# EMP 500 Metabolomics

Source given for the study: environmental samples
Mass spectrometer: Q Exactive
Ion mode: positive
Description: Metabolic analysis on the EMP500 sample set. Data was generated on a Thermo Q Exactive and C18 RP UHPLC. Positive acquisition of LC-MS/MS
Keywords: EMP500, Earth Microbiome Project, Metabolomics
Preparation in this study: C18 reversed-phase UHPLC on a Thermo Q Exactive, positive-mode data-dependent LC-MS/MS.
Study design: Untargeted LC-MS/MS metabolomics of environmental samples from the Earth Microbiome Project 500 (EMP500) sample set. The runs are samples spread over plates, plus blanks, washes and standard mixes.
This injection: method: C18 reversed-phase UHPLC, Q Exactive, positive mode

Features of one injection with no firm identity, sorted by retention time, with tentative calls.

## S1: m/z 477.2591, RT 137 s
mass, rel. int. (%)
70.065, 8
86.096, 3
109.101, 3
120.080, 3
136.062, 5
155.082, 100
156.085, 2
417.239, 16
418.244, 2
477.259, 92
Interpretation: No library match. Formula: undetermined. Neutral losses: C2H4O2 to 417.239. Low-mass fragments fit 70.065 C4H8N+.

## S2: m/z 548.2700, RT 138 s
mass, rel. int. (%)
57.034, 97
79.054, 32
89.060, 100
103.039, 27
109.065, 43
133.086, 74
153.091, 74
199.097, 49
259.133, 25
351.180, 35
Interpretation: Best ion formula, uncertain: C25H42NO12+. Confidence 0.59.
Assigned peaks: 57.034: C3H5O+ | 79.054: C6H7+ | 89.060: C4H9O2+ | 103.039: C4H7O3+ | 109.065: C7H9O+ | 133.086: C6H13O3+ | 153.091: C9H13O2+ | 199.097: C10H15O4+ | 259.133: C16H19O3+ | 351.180: C19H27O6+

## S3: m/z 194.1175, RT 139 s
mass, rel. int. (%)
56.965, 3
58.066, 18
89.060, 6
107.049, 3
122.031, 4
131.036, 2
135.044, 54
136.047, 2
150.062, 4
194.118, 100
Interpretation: Ion C11H16NO2+, likely [M]+ of C11H16NO2; structure open. Confidence 0.85.
Chance of each structure for C11H16NO2 [M]+: (4-carboxyphenyl)methyl-trimethylazanium, C[N+](C)(C)Cc1ccc(C(=O)O)cc1, p=0.57 | (3-carboxyphenyl)methyl-trimethylazanium, C[N+](C)(C)Cc1cccc(C(=O)O)c1, p=0.06 | none of these, p=0.37
Assigned peaks: 58.066: C3H8N+ | 107.049: C7H7O+ | 135.044: C8H7O2+ | 194.118: precursor

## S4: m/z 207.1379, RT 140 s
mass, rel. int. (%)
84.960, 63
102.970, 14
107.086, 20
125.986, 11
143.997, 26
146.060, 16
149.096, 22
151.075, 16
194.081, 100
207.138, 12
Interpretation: Ion C13H19O2+, likely [M+H]+ of C13H18O2; structure open. Much of the strong signal is not assigned to this ion.

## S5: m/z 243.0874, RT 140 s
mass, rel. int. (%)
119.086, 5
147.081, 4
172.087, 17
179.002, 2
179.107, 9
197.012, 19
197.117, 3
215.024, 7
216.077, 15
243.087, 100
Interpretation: Likely lumichrome, Cc1cc2nc3[nH]c(=O)[nH]c(=O)c3nc2cc1C (C12H10N4O2, [M+H]+). Class: Pteridines and derivatives. Confidence 0.87.
Chance of each structure for C12H10N4O2 [M+H]+: lumichrome, Cc1cc2nc3[nH]c(=O)[nH]c(=O)c3nc2cc1C, p=0.87 | none of these, p=0.13
Assigned peaks: 119.086: C9H11+ | 147.081: C10H11O+ | 172.087: C10H10N3+ | 216.077: C11H10N3O2+ | 243.087: precursor

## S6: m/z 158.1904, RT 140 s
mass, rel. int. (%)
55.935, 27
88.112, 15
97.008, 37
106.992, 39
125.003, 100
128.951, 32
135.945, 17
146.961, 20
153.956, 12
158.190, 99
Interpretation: Best ion formula, uncertain: C10H24N+. This scan alone may not settle the call. Much of the strong signal is not assigned to this ion.

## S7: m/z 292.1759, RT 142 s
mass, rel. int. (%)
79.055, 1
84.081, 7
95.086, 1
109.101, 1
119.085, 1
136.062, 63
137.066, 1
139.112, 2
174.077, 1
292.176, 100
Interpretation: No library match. Formula: undetermined. Low-mass fragments fit 84.081 C5H10N+.

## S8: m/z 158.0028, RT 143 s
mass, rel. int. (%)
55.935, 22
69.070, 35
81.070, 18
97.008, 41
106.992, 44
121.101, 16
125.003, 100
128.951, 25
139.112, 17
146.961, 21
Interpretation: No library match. Formula: undetermined.

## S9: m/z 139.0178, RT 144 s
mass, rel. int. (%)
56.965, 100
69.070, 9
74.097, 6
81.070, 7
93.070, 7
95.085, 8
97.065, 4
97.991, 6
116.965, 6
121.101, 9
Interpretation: Probably not a sample metabolite as such: calcium adduct ion, CaC4H7N2O+. Confidence 0.79.

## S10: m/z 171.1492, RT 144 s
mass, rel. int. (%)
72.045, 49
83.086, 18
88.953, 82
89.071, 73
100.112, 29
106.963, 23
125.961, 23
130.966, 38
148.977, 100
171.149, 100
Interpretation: Ion C9H19N2O+, likely [M+H]+ of C9H18N2O; structure open.

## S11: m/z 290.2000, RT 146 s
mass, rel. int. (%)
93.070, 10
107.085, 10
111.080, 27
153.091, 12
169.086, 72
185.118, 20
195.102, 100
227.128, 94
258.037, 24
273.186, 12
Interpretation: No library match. Formula: undetermined.

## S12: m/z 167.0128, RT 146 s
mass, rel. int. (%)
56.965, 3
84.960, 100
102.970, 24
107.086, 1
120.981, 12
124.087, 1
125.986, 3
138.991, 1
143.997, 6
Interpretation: Likely inorganic or metal-containing ion. Confidence 0.80.

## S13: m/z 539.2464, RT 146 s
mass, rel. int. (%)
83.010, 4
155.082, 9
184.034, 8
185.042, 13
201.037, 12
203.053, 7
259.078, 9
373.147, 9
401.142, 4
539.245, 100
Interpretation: Best ion formula, uncertain: C25H40NaO11+. Confidence 0.81.
Assigned peaks: 83.010: C2H4NaO2+ | 185.042: C6H10NaO5+ | 201.037: C6H10NaO6+ | 203.053: C6H12NaO6+ | 259.078: C9H16NaO7+ | 373.147: C15H26NaO9+ | 401.142: C16H26NaO10+ | 539.245: precursor

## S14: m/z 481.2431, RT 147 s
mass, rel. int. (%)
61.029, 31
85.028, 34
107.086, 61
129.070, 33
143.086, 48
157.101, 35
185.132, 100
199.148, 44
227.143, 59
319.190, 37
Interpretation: Best ion formula, uncertain: C25H37O9+. Another ion of the same compound would help confirm this. Confidence 0.54.
Assigned peaks: 61.029: C2H5O2+ | 85.028: C4H5O2+ | 107.086: C8H11+ | 129.070: C10H9+ | 143.086: C11H11+ | 157.101: C12H13+ | 185.132: C14H17+ | 199.148: C15H19+ | 227.143: C16H19O+ | 319.190: C19H27O4+

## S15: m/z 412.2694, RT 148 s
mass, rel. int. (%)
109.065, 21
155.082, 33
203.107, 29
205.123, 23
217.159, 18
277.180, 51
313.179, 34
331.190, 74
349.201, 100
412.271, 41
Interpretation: Best ion formula, uncertain: C22H38NO6+. Confidence 0.74.
Assigned peaks: 109.065: C7H9O+ | 203.107: C13H15O2+ | 205.123: C13H17O2+ | 217.159: C15H21O+ | 277.180: C17H25O3+ | 313.179: C20H25O3+ | 331.190: C20H27O4+ | 349.201: C20H29O5+ | 412.271: precursor

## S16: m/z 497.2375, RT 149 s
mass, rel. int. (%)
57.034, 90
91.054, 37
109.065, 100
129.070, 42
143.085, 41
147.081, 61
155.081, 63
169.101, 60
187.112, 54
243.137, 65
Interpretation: Best ion formula, uncertain: C25H37O10+. Confidence 0.83.
Assigned peaks: 57.034: C3H5O+ | 91.054: C7H7+ | 109.065: C7H9O+ | 129.070: C10H9+ | 143.085: C11H11+ | 147.081: C10H11O+ | 169.101: C13H13+ | 187.112: C13H15O+ | 243.137: C16H19O2+

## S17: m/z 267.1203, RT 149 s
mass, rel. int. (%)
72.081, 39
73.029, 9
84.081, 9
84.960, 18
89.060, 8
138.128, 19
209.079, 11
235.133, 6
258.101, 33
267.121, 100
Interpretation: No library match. Formula: undetermined. Low-mass fragments fit 89.060 C4H9O2+, 84.081 C5H10N+, 73.029 C3H5O2+, 72.081 C4H10N+.

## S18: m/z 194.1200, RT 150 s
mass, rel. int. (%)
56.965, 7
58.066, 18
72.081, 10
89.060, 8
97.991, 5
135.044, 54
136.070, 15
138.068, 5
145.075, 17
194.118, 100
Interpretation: Ion C11H16NO2+, likely [M+H]+ of C11H15NO2; structure open. Confidence 0.85.
Assigned peaks: 58.066: C3H8N+ | 72.081: C4H10N+ | 135.044: C8H7O2+ | 194.118: precursor

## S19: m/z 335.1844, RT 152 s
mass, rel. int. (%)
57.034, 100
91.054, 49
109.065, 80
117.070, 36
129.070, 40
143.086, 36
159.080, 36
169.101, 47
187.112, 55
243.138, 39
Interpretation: Ion formula C19H27O5+; adduct and structure open. This scan alone may not settle the call. Confidence 0.97.
Assigned peaks: 57.034: C3H5O+ | 91.054: C7H7+ | 109.065: C7H9O+ | 117.070: C9H9+ | 129.070: C10H9+ | 143.086: C11H11+ | 159.080: C11H11O+ | 169.101: C13H13+ | 187.112: C13H15O+ | 243.138: C16H19O2+

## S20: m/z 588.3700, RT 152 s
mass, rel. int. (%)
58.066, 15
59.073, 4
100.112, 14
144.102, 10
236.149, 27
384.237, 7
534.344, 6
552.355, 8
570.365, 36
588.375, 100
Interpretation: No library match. Formula: undetermined. Low-mass fragments fit 144.102 C7H14NO2+, 100.112 C6H14N+, 58.066 C3H8N+.

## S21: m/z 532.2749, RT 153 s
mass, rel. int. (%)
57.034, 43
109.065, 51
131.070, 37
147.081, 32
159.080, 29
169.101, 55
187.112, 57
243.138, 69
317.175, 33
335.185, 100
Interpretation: Best ion formula, uncertain: C25H42NO11+. Confidence 0.71.
Assigned peaks: 57.034: C3H5O+ | 109.065: C7H9O+ | 131.070: C6H11O3+ | 147.081: C10H11O+ | 159.080: C11H11O+ | 169.101: C13H13+ | 187.112: C13H15O+ | 243.138: C16H19O2+ | 335.185: C19H27O5+

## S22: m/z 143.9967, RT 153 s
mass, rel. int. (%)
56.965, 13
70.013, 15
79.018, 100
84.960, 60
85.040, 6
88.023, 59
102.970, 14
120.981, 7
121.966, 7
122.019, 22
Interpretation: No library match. Formula: undetermined. Low-mass fragments fit 79.018 C5H3O+.

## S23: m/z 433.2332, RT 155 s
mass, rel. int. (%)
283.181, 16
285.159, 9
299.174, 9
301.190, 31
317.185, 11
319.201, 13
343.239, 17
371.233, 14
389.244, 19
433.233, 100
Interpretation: Ion C23H33N2O6+, likely [M+H]+ of C23H32N2O6; structure open. Confidence 0.85.
Assigned peaks: 283.181: C18H23N2O+ | 285.159: C17H21N2O2+ | 299.174: C18H23N2O2+ | 301.190: C18H25N2O2+ | 317.185: C18H25N2O3+ | 319.201: C18H27N2O3+ | 343.239: C21H31N2O2+ | 371.233: C22H31N2O3+ | 389.244: C22H33N2O4+ | 433.233: precursor

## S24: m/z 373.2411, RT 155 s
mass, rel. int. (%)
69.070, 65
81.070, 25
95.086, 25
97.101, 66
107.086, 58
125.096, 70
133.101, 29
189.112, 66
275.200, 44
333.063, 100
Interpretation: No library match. Formula: undetermined. Low-mass fragments fit 133.101 C10H13+, 107.086 C8H11+, 97.101 C7H13+, 95.086 C7H11+, 81.070 C6H9+, 69.070 C5H9+.

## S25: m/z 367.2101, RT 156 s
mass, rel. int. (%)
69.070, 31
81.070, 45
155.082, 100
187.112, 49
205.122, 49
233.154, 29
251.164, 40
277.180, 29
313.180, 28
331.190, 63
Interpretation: Ion C20H31O6+, likely [M+H]+ of C20H30O6; structure open. Confidence 0.71.
Assigned peaks: 69.070: C5H9+ | 81.070: C6H9+ | 187.112: C13H15O+ | 205.122: C13H17O2+ | 233.154: C15H21O2+ | 251.164: C15H23O3+ | 277.180: C17H25O3+ | 313.180: C20H25O3+ | 331.190: C20H27O4+

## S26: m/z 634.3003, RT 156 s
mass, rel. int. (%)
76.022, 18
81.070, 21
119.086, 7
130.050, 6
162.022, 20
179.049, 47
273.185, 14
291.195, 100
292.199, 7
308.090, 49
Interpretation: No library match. Formula: undetermined. Low-mass fragments fit 130.050 C5H8NO3+, 119.086 C9H11+, 81.070 C6H9+.

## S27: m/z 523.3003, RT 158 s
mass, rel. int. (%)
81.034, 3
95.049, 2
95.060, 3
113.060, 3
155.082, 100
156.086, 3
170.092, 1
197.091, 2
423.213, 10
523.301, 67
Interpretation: Best ion formula, uncertain: C27H43N2O8+. This scan alone may not settle the call. Confidence 0.75.
Assigned peaks: 155.082: C7H11N2O2+ | 423.213: C21H31N2O7+ | 523.301: precursor

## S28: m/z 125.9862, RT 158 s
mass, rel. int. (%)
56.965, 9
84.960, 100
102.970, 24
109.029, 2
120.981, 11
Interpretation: Probably not a sample metabolite as such: calcium adduct ion, CaC3H4NO2+. Confidence 0.65.

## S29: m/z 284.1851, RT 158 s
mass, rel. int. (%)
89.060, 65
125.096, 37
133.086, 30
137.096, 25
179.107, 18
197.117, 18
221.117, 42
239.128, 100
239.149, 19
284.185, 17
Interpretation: Best ion formula, uncertain: C15H26NO4+. Confidence 0.78.
Assigned peaks: 125.096: C8H13O+ | 137.096: C9H13O+ | 179.107: C11H15O2+ | 197.117: C11H17O3+ | 221.117: C13H17O3+ | 239.128: C13H19O4+ | 284.185: precursor

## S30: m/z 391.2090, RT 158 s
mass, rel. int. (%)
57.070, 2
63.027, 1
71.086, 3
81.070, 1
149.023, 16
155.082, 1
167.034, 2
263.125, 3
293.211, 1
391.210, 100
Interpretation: Ion C20H32NaO6+, likely [M+Na]+ of C20H32O6; structure open. This scan alone may not settle the call. Confidence 0.80.
Assigned peaks: 57.070: C4H9+ | 71.086: C5H11+ | 81.070: C6H9+ | 149.023: C8H5O3+ | 167.034: C8H7O4+ | 263.125: C13H20NaO4+ | 293.211: C18H29O3+ | 391.210: precursor
